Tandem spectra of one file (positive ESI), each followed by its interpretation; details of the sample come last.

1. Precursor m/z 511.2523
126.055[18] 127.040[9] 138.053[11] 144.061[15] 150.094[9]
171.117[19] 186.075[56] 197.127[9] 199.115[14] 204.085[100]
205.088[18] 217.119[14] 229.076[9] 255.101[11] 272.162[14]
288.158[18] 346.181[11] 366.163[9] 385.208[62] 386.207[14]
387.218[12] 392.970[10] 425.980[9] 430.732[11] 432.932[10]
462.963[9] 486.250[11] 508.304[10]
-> Fragments with one fitting formula: 171.117 C13H15+. tR 2.2 min.

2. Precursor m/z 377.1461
109.898[5] 125.132[7][C9H17+] 147.046[6] 167.103[5][C5H15N2O4+] 170.996[6]
172.068[17] 172.093[19] 173.079[6] 178.973[11] 183.042[7]
198.074[6][C4H12N3O6+ (C13H9N lost)] 202.072[10][C8H12NO5+ (C9H9N3O lost)] 242.945[5] 243.090[63] 244.102[10]
246.088[14][C12H12N3O3+ (C5H9NO3 lost)] 284.127[5] 286.113[5] 315.165[6] 316.128[5][C16H18N3O4+ (CH3NO2 lost)]
321.151[6] 339.162[7] 346.935[7] 349.153[6][C16H21N4O5+ (CO lost)] 358.040[6]
358.172[6] 359.135[6][C17H19N4O5+ (H2O lost)] 377.148[100][C17H21N4O6+ precursor]
-> [M+H]+ of C17H20N4O6; best candidate, uncertain: Riboflavin, Cc1cc2nc3c(=O)[nH]c(=O)nc-3n(CC(O)C(O)C(O)CO)c2cc1C. tR 2.3 min.
Chance of each structure for C17H20N4O6 [M+H]+: 56% Riboflavin, Cc1cc2nc3c(=O)[nH]c(=O)nc-3n(CC(O)C(O)C(O)CO)c2cc1C; 6% Cc1ccc2c(nc3c(=O)[nH]c(=O)nc-3n2CC(O)C(O)C(O)CO)c1C; 3% C=c1nc2c(c(=O)[nH]1)=Nc1cc(C)c(O)cc1N2CC(O)C(O)C(O)CO; 35% none of these

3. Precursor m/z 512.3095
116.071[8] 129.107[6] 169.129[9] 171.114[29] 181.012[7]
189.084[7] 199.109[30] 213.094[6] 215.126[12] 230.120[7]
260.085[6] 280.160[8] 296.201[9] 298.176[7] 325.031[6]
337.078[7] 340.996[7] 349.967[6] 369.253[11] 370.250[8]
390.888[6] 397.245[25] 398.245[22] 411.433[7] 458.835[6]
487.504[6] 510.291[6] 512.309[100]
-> Fragments with one fitting formula: 116.071 C5H10NO2+. tR 2.4 min.

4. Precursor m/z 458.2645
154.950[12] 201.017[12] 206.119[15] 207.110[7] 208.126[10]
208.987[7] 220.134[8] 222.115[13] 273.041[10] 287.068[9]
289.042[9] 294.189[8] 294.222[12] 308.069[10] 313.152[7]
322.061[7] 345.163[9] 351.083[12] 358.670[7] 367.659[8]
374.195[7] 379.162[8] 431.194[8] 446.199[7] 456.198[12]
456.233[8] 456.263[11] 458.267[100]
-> Best ion formula, uncertain: C25H36N3O5+. A better scan would help confirm this. tR 2.4 min.

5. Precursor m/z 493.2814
120.056[4][C6H6N3+] 129.139[6][C7H17N2+] 145.027[3] 155.116[6] 169.130[3]
171.075[3] 198.162[5] 207.003[2] 211.196[3] 212.178[5]
214.195[3] 225.089[3][C10H13N2O4+] 229.196[3][C17H25+] 237.090[4] 240.166[4]
241.177[4] 251.067[5] 265.081[9] 266.092[3][C15H12N3O2+] 277.197[2][C21H25+]
295.170[3][C20H23O2+ (C8H14N4O2 lost)] 322.141[2] 447.387[3] 464.253[4][C27H34N3O4+ (CH3N lost)] 465.253[6][C26H33N4O4+ (C2H4 lost)]
466.294[2] 485.062[3] 493.280[100][C28H37N4O4+ precursor]
-> Ion formula C28H37N4O4+; adduct and structure open. A better scan would help confirm this. tR 2.4 min.

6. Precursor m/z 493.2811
114.059[2] 120.060[2] 129.142[3] 155.121[3] 169.140[2]
198.163[5] 212.181[2] 214.188[2] 219.081[4][C16H11O+] 223.072[2][C10H11N2O4+]
229.203[3][C11H25N4O+] 240.171[4][C12H22N3O2+] 251.069[7] 253.084[2] 265.083[7]
266.090[4] 277.194[2][C21H25+] 322.150[2] 328.764[2] 348.134[2][C20H18N3O3+ (C8H19NO lost)]
351.067[2] 406.223[3] 409.094[2] 412.443[2] 416.297[3]
419.199[3][C25H27N2O4+ (C3H10N2 lost)] 464.232[2] 493.281[100][C28H37N4O4+ precursor]
-> Tentatively O=C1C2c3cc(ccc3OC2c2ccc(O)cc2)C2CC(O)=NCCCN1CCCCNCCCN2 or a related isomer (C28H36N4O4, [M+H]+). A better scan would help confirm this. tR 2.5 min.
Chance of each structure for C28H36N4O4 [M+H]+: 34% O=C1C2c3cc(ccc3OC2c2ccc(O)cc2)C2CC(O)=NCCCN1CCCCNCCCN2; 10% O=C1CC2NCCCNCCCCN(CCCN1)C(=O)C1c3c(cccc32)OC1c1ccc(O)cc1; 5% O=C1CC2NCCCNCCCCN(CCCN1)C(=O)C=Cc1ccc(O)c(c1)Oc1ccc2cc1; 51% none of these

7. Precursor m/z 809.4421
141.104[8] 169.099[15] 171.114[8][C8H15N2O2+] 181.095[6] 199.107[39][C9H15N2O3+]
201.123[9][C9H17N2O3+] 205.092[6][C6H13N4O4+] 215.139[90][C10H19N2O3+] 216.143[8] 252.128[5]
268.162[6][C8H22N5O5+] 278.150[13][C14H20N3O3+] 313.194[5] 323.170[5] 349.191[6]
367.019[6] 367.196[24] 368.199[12] 383.230[23] 384.231[9]
484.287[7] 565.197[6][C22H29N8O10+] 567.303[5] 581.326[22] 582.329[10]
595.312[11] 597.305[7] 809.436[100][C37H61N8O12+ precursor]
-> Best ion formula, uncertain: C37H61N8O12+. tR 2.5 min.

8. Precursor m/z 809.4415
141.103[5][C7H13N2O+] 169.099[5][C8H13N2O2+] 171.116[8][C13H15+] 181.098[9][C9H13N2O2+] 182.104[3]
199.109[13][C9H15N2O3+] 201.125[2][C9H17N2O3+] 215.140[49][C10H19N2O3+] 216.144[5] 229.119[6]
266.149[2][C13H20N3O3+] 268.164[3] 270.145[2] 278.153[2][C19H20NO+] 296.167[2]
326.166[2] 339.201[2] 367.198[12] 368.203[3] 383.228[14]
427.228[2] 581.332[14] 582.330[4] 583.338[3] 595.310[6]
711.367[2] 807.353[2] 809.438[100][C37H61N8O12+ precursor]
-> Best ion formula, uncertain: C37H61N8O12+. tR 2.5 min.

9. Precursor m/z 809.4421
169.098[4][C8H13N2O2+] 171.113[11][C8H15N2O2+] 181.099[4] 199.109[14][C9H15N2O3+] 201.126[5]
204.088[2] 209.093[4][C10H13N2O3+] 215.139[46][C10H19N2O3+] 229.116[3] 268.166[3][C13H22N3O3+]
278.151[3][C14H20N3O3+] 286.174[3][C8H24N5O6+] 296.167[3] 328.164[3] 339.199[3]
367.199[10] 368.214[2] 383.229[15] 384.233[3] 397.220[3]
427.214[2] 458.456[2] 460.182[3] 501.088[2] 581.329[11]
595.311[6] 791.440[2] 809.442[100][C37H61N8O12+ precursor]
-> Best ion formula, uncertain: C37H61N8O12+. tR 2.5 min.

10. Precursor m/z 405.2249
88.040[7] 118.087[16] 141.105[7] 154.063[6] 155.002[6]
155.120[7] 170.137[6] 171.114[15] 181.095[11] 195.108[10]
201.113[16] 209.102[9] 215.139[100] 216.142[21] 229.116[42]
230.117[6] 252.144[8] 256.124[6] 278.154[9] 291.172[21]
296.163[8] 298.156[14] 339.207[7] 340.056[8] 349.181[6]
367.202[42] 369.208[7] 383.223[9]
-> Fragments with one fitting formula: 118.087 C5H12NO2+, 88.040 C3H6NO2+. tR 2.5 min.

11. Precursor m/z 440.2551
84.962[6] 109.023[5] 147.045[45][C9H7O2+] 175.005[5] 177.057[5]
200.146[6] 205.077[5][C14H9N2+] 205.131[6] 206.119[60][C12H16NO2+] 207.124[17]
214.990[7] 223.143[7][C12H19N2O2+] 245.099[8] 276.216[8] 277.185[5]
281.133[7][C22H17+ (C3H17N3O4 lost)] 286.110[5] 294.219[51] 300.049[5] 320.180[7]
337.031[5] 351.055[9] 354.421[5] 368.656[7] 382.103[5]
400.968[5] 426.387[6] 440.255[100][C25H34N3O4+ precursor]
-> Ion C25H34N3O4+, likely [M+H]+ of C25H33N3O4; structure open. tR 2.5 min.
Chance of each structure for C25H33N3O4 [M+H]+: 20% O=C(C=Cc1ccc(O)cc1)NCCCCNCCCNC(=O)CCc1ccc(O)cc1 (in silico); 3% O=C(C=Cc1ccc(O)cc1)NCCCNCCCCNC(=O)CCc1ccc(O)cc1 (in silico); 77% none of these

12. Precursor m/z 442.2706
107.048[4] 112.117[2] 121.068[3] 147.046[5] 148.051[2]
149.060[5][C9H9O2+] 176.070[2] 176.110[2] 177.102[2] 205.134[12][C12H17N2O+]
206.119[66][C12H16NO2+] 207.120[6] 208.121[2] 220.109[3] 220.135[5]
223.149[4][C17H19+] 276.211[10] 277.158[2] 277.192[10][C16H25N2O2+ (C9H11NO2 lost)] 278.195[3]
294.217[10][C16H28N3O2+ (C9H8O2 lost)] 295.219[2] 313.201[2] 424.262[2] 425.245[7][C25H33N2O4+ (NH3 lost)]
426.240[3][C24H32N3O4+ (CH4 lost)] 440.254[14] 442.271[100][C25H36N3O4+ precursor]
-> Ion C25H36N3O4+, likely [M+H]+ of C25H35N3O4; structure open. tR 2.6 min.
Chance of each structure for C25H35N3O4 [M+H]+: 11% NCCCCN(CCCNC(=O)CCc1ccc(O)cc1)C(=O)CCc1ccc(O)cc1 (in silico); 5% O=C(CCc1ccc(O)cc1)NCCCCNCCCNC(=O)CCc1ccc(O)cc1 (in silico); 84% none of these

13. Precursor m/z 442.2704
107.048[1] 112.115[1] 147.046[1] 149.058[2] 205.135[5][C12H17N2O+]
206.078[1] 206.118[33][C12H16NO2+] 207.122[4] 220.132[3][C13H18NO2+] 223.145[2][C12H19N2O2+]
276.208[6][C16H26N3O+ (C9H10O3 lost)] 277.193[6][C16H25N2O2+ (C9H11NO2 lost)] 278.192[2][C20H24N+ (C5H12N2O4 lost)] 294.218[5][C16H28N3O2+ (C9H8O2 lost)] 327.801[1]
424.260[1] 425.194[1] 425.244[4][C25H33N2O4+ (NH3 lost)] 426.246[2] 440.252[3]
442.270[100][C25H36N3O4+ precursor]
-> Ion C25H36N3O4+, likely [M+H]+ of C25H35N3O4; structure open. Likely class: Phenols. tR 2.6 min.
Chance of each structure for C25H35N3O4 [M+H]+: 11% NCCCCN(CCCNC(=O)CCc1ccc(O)cc1)C(=O)CCc1ccc(O)cc1 (in silico); 5% O=C(CCc1ccc(O)cc1)NCCCCNCCCNC(=O)CCc1ccc(O)cc1 (in silico); 84% none of these

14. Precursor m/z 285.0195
92.050[23][C6H6N+ (*c1ccc(N)cc1)] 108.046[15] 116.049[5][C8H6N+ (C2H4ClN3O2S lost)] 125.102[4] 127.042[4]
144.083[5] 151.046[3] 156.013[100][C6H6NO2S+ (*S(=O)(=O)c1ccc(N)cc1)] 157.017[12] 158.006[6]
159.098[5] 171.065[4] 177.089[6] 191.005[7][C6H8ClN2OS+ (C4H2N2O lost)] 201.089[3]
202.108[5] 212.118[5] 231.929[6] 234.047[7] 236.061[4]
238.039[7][C10H9ClN3O2+ (HNS lost)] 244.054[4] 249.150[4] 273.045[5] 280.047[4]
280.984[5] 283.170[5] 285.021[30][C10H10ClN4O2S+ precursor]
-> [M+H]+ of C10H9ClN4O2S, probably Sulfachloropyridazine, Nc1ccc(S(=O)(=O)Nc2ccc(Cl)nn2)cc1. tR 2.6 min.
Chance of each structure for C10H9ClN4O2S [M+H]+: 71% Sulfachloropyridazine, Nc1ccc(S(=O)(=O)Nc2ccc(Cl)nn2)cc1; 9% Sulfaclozine, Nc1ccc(S(=O)(=O)Nc2cncc(Cl)n2)cc1; 20% none of these

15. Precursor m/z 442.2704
107.051[1] 112.111[1] 149.062[1] 205.136[8] 206.118[35][C12H16NO2+]
207.121[4] 220.134[4][C13H18NO2+] 221.139[1] 223.146[2] 276.207[5][C16H26N3O+ (C9H10O3 lost)]
277.194[5][C21H25+ (C4H11N3O4 lost)] 278.199[1] 294.217[4][C16H28N3O2+ (C9H8O2 lost)] 295.227[1][C18H31O3+ (C7H5N3O lost)] 371.191[1]
425.207[1] 425.248[4] 426.248[1] 440.254[1] 442.270[100][C25H36N3O4+ precursor]
-> Ion C25H36N3O4+, likely [M+H]+ of C25H35N3O4; structure open. tR 2.6 min.
Chance of each structure for C25H35N3O4 [M+H]+: 11% NCCCCN(CCCNC(=O)CCc1ccc(O)cc1)C(=O)CCc1ccc(O)cc1 (in silico); 5% O=C(CCc1ccc(O)cc1)NCCCCNCCCNC(=O)CCc1ccc(O)cc1 (in silico); 84% none of these

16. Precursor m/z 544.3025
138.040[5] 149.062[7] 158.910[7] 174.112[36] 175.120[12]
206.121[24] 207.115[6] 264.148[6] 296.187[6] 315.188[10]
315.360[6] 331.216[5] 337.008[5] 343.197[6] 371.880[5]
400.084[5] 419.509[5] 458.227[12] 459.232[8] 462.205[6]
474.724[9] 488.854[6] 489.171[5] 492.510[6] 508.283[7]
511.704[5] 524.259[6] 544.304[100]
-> Mass differences fit 2 H2O to 508.283. tR 2.6 min.

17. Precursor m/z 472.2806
75.047[2] 137.061[11][C8H9O2+] 138.063[3] 149.060[2][C9H9O2+] 156.074[2]
165.054[2][C9H9O3+] 179.069[2] 206.118[13][C12H16NO2+] 207.117[4][C16H15+] 235.150[3]
236.087[3] 236.128[18][C13H18NO3+] 237.038[3] 260.032[2][C11H6N3O5+] 276.210[3]
278.204[3] 294.217[3][C16H28N3O2+ (C10H10O3 lost)] 308.200[3][C21H26NO+ (C5H12N2O4 lost)] 320.942[2] 324.234[2][C22H30NO+ (C4H8N2O4 lost)]
375.665[3] 401.206[2][C22H29N2O5+ (C4H9N lost)] 441.871[2] 444.934[2] 455.251[6][C26H35N2O5+ (NH3 lost)]
455.291[2] 466.746[2] 472.281[100][C26H38N3O5+ precursor]
-> Ion C26H38N3O5+, likely [M+H]+ of C26H37N3O5; structure open. A better scan would help confirm this. tR 2.6 min.

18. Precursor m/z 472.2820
137.060[21][C8H9O2+] 162.060[3] 179.068[5] 185.094[3] 190.967[3]
201.016[3] 206.118[29][C12H16NO2+] 207.114[6][C11H15N2O2+] 220.138[7] 232.942[4]
235.150[11][C18H19+] 236.131[17] 237.128[10][C17H17O+] 240.025[3] 247.132[3][C15H19O3+]
250.150[3] 261.948[3] 306.226[4][C15H32NO5+ (C11H6N2 lost)] 307.206[6][C22H27O+ (C4H11N3O4 lost)] 353.157[3]
364.940[3] 404.982[5] 429.141[3] 455.248[4] 457.256[4]
466.294[3] 469.074[4] 472.281[100][C26H38N3O5+ precursor]
-> Ion C26H38N3O5+, likely [M+H]+ of C26H37N3O5; structure open. A better scan would help confirm this. tR 2.7 min.

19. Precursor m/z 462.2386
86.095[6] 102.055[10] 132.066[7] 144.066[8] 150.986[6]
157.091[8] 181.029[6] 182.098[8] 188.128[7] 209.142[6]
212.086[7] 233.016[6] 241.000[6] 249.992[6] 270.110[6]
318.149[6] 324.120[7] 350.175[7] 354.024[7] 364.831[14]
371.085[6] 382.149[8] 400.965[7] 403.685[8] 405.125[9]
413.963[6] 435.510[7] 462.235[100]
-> Best ion formula, uncertain: C25H33N3NaO4+. This ion alone may not settle the call. tR 2.7 min.

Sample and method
Organism: Homo sapiens
Acquired on: impact
Preparation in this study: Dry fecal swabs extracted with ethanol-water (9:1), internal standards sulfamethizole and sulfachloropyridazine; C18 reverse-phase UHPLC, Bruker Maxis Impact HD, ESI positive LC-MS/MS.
Time: day 0
Method: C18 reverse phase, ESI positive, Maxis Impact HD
Clinical group: healthy
Extract: ethanol-water (9:1)
Material: feces
Study: Malawi Legume Study
